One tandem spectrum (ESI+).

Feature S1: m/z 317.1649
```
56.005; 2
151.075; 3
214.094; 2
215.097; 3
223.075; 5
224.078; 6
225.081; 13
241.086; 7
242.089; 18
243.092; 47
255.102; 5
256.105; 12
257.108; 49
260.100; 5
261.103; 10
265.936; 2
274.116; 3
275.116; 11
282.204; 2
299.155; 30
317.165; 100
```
Neutral losses: H2O to 299.155, C4H8 to 261.103. C21H21N2O+; most likely C21H20N2O as [M+H]+. No structure assigned. Confidence 0.84. It comes off at 9.4 min.

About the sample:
Acquired on: Q Exactive
Study design: A library of natural product samples arranged in multi-well plates was profiled by LC-MS/MS in positive mode on a Q Exactive for GNPS spectral library building. No treatment comparison is designed.
Preparation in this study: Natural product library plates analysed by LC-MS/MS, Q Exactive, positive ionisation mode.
Method: Q Exactive, positive mode
Material: natural product library plate
Title: NIH NPAC ACONN Natural Products - Q-Exactive - Positive
